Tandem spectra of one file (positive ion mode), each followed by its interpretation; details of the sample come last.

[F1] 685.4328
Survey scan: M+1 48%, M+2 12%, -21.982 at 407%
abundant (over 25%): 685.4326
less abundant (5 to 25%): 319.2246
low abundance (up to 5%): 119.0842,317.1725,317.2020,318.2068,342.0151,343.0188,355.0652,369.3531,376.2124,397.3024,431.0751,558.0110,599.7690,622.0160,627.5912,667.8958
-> Composition C42H63NaO4P+; not identified further. This ion alone may not settle the call. Retention 724 s. CE 15.

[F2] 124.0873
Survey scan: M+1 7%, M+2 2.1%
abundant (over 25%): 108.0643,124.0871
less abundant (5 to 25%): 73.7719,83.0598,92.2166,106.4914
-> Best ion formula, uncertain: C6H10N3+. This scan alone may not settle the call. Retention 731 s. CE 15.

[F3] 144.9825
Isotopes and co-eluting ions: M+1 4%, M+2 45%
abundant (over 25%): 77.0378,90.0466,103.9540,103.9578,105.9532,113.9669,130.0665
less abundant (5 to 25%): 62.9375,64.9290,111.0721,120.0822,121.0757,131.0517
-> No confident match or formula. Retention 737 s. CE 15.

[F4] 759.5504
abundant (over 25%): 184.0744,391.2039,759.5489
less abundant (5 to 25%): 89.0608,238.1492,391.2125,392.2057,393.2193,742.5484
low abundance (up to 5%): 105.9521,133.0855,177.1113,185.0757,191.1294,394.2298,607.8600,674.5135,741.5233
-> No confident match or formula. The spectrum may be mixed. Retention 740 s. CE 15.

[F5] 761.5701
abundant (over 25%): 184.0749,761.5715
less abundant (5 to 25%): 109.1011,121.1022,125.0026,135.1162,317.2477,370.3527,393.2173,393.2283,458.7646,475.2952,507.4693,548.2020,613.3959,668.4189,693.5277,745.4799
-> Unknown. The spectrum may be mixed. Retention 743 s. CE 15.

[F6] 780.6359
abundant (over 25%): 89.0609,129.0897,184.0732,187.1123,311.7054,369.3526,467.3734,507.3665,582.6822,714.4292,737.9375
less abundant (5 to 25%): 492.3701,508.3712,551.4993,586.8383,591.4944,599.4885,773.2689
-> Unassigned. The spectrum may be mixed. Retention 743 s. CE 15.

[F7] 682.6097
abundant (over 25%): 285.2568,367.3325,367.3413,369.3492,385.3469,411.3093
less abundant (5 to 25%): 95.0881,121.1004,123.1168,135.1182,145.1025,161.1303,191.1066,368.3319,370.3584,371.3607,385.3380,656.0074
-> No confident match or formula. The spectrum may be mixed. Retention 746 s. CE 15.

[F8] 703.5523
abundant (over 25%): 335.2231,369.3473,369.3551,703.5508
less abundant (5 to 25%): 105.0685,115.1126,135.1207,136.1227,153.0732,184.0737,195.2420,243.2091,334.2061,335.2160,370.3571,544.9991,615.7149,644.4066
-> Unknown. The spectrum may be mixed. Retention 751 s. CE 15.

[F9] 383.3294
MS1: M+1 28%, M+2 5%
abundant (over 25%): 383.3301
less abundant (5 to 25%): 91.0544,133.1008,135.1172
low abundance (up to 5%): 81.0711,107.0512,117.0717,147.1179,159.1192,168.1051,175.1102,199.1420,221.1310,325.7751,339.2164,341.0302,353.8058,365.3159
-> Best ion formula, uncertain: C27H43O+. Retention 752 s. CE 15.

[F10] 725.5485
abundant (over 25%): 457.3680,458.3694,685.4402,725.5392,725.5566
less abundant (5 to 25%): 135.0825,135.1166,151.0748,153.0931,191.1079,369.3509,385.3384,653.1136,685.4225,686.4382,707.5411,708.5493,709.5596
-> Unknown. The spectrum may be mixed. Retention 753 s. CE 15.

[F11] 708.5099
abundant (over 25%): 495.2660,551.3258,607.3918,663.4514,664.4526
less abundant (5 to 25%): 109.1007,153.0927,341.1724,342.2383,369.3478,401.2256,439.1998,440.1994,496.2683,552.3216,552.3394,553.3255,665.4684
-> Not annotated. The spectrum may be mixed. Retention 754 s. CE 15.

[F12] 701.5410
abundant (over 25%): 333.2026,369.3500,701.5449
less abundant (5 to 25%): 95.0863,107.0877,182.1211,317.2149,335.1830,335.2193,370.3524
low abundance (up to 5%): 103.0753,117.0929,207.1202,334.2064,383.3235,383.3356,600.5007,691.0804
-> No confident match or formula. The spectrum may be mixed. Retention 755 s. CE 15.

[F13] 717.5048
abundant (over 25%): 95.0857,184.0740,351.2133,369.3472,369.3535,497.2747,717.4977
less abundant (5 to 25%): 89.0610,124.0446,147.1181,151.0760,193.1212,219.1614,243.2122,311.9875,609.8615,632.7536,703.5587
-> Unassigned. The spectrum may be mixed. Retention 764 s. CE 15.

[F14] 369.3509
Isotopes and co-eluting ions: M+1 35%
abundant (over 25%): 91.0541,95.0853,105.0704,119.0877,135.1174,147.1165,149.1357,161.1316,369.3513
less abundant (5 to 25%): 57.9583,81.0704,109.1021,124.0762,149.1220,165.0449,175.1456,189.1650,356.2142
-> Best ion formula, uncertain: C27H45+. Retention 765 s. CE 15.

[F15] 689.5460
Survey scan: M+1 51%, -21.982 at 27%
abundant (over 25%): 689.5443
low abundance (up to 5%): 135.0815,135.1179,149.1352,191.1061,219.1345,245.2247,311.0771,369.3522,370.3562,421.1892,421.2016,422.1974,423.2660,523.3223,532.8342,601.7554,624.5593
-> No annotation. Retention 765 s. CE 15.

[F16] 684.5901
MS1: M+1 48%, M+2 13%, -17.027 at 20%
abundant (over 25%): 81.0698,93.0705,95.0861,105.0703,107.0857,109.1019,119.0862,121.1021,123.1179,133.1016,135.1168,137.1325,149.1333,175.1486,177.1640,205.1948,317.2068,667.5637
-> Best ion formula, uncertain: C44H78NO4+. Retention 770 s. CE 15.
Peaks:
  81.0698 C6H9+
  93.0705 C7H9+
  95.0861 C7H11+
  105.0703 C8H9+
  107.0857 C8H11+
  109.1019 C8H13+
  119.0862 C9H11+
  121.1021 C9H13+
  123.1179 C9H15+
  133.1016 C10H13+
  135.1168 C10H15+
  137.1325 C10H17+
  149.1333 C11H17+
  175.1486 C13H19+
  177.1640 C13H21+
  205.1948 C15H25+
  667.5637 C44H75O4+

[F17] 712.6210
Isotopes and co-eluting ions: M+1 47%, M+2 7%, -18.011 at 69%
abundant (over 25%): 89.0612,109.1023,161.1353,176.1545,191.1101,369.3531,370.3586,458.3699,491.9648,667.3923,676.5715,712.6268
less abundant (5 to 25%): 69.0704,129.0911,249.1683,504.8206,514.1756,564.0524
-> Best ion formula, uncertain: C46H82NO4+. Retention 770 s. CE 15.

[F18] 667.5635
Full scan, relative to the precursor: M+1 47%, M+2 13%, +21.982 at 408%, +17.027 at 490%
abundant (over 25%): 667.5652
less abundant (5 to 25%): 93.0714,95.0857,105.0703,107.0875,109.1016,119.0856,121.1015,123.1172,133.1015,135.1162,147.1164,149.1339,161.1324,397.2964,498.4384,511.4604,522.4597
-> Unknown. Retention 771 s. CE 15.

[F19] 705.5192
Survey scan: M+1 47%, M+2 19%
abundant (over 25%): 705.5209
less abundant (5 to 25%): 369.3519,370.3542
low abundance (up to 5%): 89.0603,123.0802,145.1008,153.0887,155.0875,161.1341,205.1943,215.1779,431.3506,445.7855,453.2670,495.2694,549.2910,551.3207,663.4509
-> Not annotated. Retention 774 s. CE 15.

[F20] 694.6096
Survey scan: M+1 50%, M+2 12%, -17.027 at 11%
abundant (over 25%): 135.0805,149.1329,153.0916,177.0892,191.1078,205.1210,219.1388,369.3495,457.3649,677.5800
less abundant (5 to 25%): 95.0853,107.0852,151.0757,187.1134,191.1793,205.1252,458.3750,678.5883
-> Ion C46H80NO3+, likely [M+NH4]+ of C46H76O3; structure open. Retention 790 s. CE 15.
Ranked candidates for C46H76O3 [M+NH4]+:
  0.11 CCCCCCCCCCCCCCCCCC(=O)Oc1cc2c(c(C)c1C)OC(C)(CCC=C(C)CCC=C(C)CCC=C(C)C)CC2 (in silico)
  0.89 other
Peaks:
  95.0853 C7H11+
  107.0852 C8H11+
  135.0805 C9H11O+
  149.1329 C11H17+
  151.0757 C9H11O2+
  153.0916 C9H13O2+
  187.1134 C13H15O+
  191.1078 C12H15O2+
  191.1793 C14H23+
  219.1388 C14H19O2+
  369.3495 C27H45+
  458.3750 C30H50O3+•

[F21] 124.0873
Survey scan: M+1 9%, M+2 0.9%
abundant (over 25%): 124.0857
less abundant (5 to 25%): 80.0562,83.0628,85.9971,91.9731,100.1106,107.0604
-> Composition C6H10N3+; not identified further. This scan alone may not settle the call. Retention 791 s. CE 15.

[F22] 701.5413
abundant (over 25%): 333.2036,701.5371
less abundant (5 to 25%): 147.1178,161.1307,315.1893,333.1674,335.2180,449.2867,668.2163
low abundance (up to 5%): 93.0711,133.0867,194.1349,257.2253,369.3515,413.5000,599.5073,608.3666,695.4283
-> Not annotated. The spectrum may be mixed. Retention 797 s. CE 15.

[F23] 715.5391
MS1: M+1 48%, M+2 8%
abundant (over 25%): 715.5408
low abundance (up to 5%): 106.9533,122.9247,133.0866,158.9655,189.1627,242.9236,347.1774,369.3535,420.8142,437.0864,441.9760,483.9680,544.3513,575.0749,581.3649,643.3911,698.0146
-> Best ion formula, uncertain: C46H76KO3+. This ion alone may not settle the call. Retention 802 s. CE 15.

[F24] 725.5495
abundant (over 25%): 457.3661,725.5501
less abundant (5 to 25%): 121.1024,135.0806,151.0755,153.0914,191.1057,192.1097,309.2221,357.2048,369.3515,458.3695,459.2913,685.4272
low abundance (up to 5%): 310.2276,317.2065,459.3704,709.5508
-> Not annotated. The spectrum may be mixed. Retention 803 s. CE 15.

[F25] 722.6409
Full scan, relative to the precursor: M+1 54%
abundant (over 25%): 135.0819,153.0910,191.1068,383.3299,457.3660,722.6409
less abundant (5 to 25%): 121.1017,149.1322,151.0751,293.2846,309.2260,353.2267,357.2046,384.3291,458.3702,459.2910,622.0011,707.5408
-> No annotation. Retention 803 s. CE 15.

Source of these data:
MS platform: Waters SYNAPT G2-S
